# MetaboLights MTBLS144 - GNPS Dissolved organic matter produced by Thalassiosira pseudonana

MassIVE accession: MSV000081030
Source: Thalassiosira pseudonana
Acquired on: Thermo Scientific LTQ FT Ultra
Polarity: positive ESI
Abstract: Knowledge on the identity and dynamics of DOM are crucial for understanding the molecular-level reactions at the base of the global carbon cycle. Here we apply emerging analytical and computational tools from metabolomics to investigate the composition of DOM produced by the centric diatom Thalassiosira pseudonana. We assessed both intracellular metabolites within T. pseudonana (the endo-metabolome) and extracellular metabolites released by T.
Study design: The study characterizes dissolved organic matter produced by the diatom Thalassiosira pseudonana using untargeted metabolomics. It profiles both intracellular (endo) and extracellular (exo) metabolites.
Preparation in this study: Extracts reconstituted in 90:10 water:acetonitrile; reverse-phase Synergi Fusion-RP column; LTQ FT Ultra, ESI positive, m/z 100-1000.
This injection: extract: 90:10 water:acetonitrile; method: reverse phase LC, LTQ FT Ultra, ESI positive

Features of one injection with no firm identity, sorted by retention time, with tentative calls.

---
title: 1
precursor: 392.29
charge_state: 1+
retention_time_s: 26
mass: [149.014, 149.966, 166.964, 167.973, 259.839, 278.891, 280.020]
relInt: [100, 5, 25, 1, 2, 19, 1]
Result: Likely siloxane background ion. This scan alone may not settle the call. (p = 0.93)

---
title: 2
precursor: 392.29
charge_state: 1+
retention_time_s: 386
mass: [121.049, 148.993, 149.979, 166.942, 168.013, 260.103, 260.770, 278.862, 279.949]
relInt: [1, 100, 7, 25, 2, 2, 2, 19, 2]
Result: Likely siloxane background ion. This scan alone may not settle the call. (p = 0.93)

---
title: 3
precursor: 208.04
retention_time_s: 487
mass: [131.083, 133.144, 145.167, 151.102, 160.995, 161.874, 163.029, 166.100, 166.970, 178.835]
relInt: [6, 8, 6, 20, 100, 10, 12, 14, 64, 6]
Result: Likely inorganic or metal-containing ion. This scan alone may not settle the call. (p = 0.74)

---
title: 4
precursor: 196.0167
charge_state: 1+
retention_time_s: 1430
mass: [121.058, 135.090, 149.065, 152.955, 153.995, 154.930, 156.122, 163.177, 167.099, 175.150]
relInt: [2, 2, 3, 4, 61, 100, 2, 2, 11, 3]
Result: Likely inorganic or metal-containing ion. This scan alone may not settle the call. (p = 0.61)

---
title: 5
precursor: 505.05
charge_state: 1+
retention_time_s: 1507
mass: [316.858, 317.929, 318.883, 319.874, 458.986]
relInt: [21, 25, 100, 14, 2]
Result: Likely inorganic or metal-containing ion. (p = 0.65)

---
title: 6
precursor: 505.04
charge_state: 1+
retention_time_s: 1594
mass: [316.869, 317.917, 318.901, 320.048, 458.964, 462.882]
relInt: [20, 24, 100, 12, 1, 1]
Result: Likely inorganic or metal-containing ion. (p = 0.65)
